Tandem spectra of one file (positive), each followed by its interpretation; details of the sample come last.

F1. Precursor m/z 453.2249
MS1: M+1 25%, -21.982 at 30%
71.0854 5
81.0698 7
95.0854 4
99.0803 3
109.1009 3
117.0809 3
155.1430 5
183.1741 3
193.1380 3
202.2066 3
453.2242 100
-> Tentative composition C25H34NaO6+. A better scan would help confirm this. Estimated probability 0.71. RT 17.4 min. CE 23.
Peaks:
  71.0854 C5H11+
  81.0698 C6H9+
  95.0854 C7H11+
  99.0803 C6H11O+
  109.1009 C8H13+
  155.1430 C10H19O+
  183.1741 C12H23O+
  453.2242 C25H34NaO6+ precursor

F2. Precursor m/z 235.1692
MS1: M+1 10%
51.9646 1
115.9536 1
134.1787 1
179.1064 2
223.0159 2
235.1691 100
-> Tentative composition C15H23O2+. RT 17.4 min. CE 23.

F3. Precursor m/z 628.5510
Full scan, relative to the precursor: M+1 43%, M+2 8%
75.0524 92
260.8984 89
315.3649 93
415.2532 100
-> Tentative composition C37H74NO6+. A better scan would help confirm this. Some main peaks are unassigned, so the spectrum may be mixed. RT 17.4 min. CE 23.

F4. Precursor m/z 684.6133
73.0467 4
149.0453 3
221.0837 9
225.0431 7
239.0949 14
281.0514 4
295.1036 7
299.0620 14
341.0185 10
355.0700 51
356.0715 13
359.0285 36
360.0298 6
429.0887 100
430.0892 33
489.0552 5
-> Reads as siloxane background ion. Estimated probability 0.95. The spectrum may be mixed. RT 17.4 min. CE 23.

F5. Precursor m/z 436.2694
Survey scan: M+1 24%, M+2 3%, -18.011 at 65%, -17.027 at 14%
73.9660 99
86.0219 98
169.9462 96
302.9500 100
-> Tentative composition C24H38NO6+. Some main peaks are unassigned, so the spectrum may be mixed. RT 17.4 min. CE 23.

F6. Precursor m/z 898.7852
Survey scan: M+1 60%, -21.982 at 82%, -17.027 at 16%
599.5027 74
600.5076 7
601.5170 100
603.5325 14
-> The ion is C57H104NO6+. RT 17.4 min. CE 23.

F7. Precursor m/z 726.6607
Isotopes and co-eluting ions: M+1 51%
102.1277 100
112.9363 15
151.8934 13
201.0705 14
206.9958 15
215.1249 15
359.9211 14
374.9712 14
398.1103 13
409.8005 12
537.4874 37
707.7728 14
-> Tentative composition C44H88NO6+. RT 17.4 min. CE 23.

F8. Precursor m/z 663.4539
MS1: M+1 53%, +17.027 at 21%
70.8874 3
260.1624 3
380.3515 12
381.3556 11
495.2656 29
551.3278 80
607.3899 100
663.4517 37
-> [M+H]+ of C42H63O4P, probably Tris(2,4-di-tert-butylphenyl)phosphate, CC(C)(C)c1ccc(OP(=O)(Oc2ccc(C(C)(C)C)cc2C(C)(C)C)Oc2ccc(C(C)(C)C)cc2C(C)(C)C)c(C(C)(C)C)c1. Estimated probability 0.77. RT 17.4 min. CE 23.
Peaks:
  495.2656 C30H40O4P+
  551.3278 C34H48O4P+
  607.3899 C38H56O4P+
  663.4517 C42H64O4P+ precursor
Possible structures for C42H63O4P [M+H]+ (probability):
  0.77 Tris(2,4-di-tert-butylphenyl)phosphate, CC(C)(C)c1ccc(OP(=O)(Oc2ccc(C(C)(C)C)cc2C(C)(C)C)Oc2ccc(C(C)(C)C)cc2C(C)(C)C)c(C(C)(C)C)c1
  0.23 other

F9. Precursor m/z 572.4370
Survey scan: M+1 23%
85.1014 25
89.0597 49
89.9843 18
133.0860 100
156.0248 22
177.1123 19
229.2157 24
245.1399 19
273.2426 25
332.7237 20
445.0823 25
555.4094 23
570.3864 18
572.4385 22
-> [M+NH4]+ of C28H58O10; a weak lead is CCCCCCCCCCOCCOCCOCCOCCOCCOCCOCCOCCOCCO or something close to it. Estimated probability 0.51. RT 17.4 min. CE 23.
Peaks:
  85.1014 C6H13+
  89.0597 C4H9O2+
  133.0860 C6H13O3+
  177.1123 C8H17O4+
  229.2157 C14H29O2+
  273.2426 C16H33O3+
  555.4094 C28H59O10+
  572.4385 C28H62NO10+ precursor
Possible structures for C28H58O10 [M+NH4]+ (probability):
  0.51 CCCCCCCCCCOCCOCCOCCOCCOCCOCCOCCOCCOCCO
  0.04 CC(C)CCCCCCCOCCOCCOCCOCCOCCOCCOCCOCCOCCO
  0.45 other

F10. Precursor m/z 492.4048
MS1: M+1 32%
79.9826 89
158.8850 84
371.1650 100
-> Tentative composition C30H54NO4+. A better scan would help confirm this. Some main peaks are unassigned, so the spectrum may be mixed. RT 17.4 min. CE 23.

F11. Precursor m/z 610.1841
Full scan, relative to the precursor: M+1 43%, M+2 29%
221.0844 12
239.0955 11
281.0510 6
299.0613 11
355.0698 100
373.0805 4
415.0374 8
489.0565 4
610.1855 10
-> Reads as siloxane background ion. Estimated probability 0.95. RT 17.4 min. CE 23.

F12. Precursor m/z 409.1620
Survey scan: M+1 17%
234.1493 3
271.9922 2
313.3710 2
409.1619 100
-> Tentative composition C22H26NaO6+. This ion alone may not settle the call. RT 17.4 min. CE 23.

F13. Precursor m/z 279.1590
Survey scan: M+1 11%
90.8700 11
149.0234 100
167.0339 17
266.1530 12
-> [M+H]+ of C16H22O4; a weak lead is Dibutyl phthalate, CCCCOC(=O)c1ccccc1C(=O)OCCCC or something close to it. Estimated probability 0.52. RT 17.4 min. CE 23.
Peaks:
  149.0234 C8H5O3+
  167.0339 C8H7O4+
Possible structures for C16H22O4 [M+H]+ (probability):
  0.30 Diisobutyl phthalate, CC(C)COC(=O)c1ccccc1C(=O)OCC(C)C
  0.05 Dibutyl phthalate, CCCCOC(=O)c1ccccc1C(=O)OCCCC
  0.65 other

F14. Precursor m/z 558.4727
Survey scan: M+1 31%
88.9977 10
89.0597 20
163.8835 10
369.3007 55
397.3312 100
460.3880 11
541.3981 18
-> Tentative composition C32H64NO6+. RT 17.4 min. CE 23.
Peaks:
  369.3007 C22H41O4+
  397.3312 C24H45O4+

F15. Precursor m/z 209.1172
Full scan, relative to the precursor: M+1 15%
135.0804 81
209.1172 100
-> Ion C12H17O3+, likely [M+H]+ of C12H16O3; structure open. Estimated probability 0.84. RT 17.4 min. CE 23.
Peaks:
  135.0804 C9H11O+
  209.1172 C12H17O3+ precursor

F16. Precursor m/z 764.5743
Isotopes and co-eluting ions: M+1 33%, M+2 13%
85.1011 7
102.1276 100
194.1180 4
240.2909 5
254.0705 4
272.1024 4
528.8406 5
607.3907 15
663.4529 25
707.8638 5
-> No annotation. RT 17.4 min. CE 23.

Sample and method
Sample origin: Homo sapiens
Instrument: Thermo Orbitrap Exploris 240
Sample metadata: treatment: mock infection; material: cultured fibroblast cells; strain: HFF-hTERT fibroblasts; time: 24 hours post infection; sample source: Primary human fibroblast cells (HFF)
Project: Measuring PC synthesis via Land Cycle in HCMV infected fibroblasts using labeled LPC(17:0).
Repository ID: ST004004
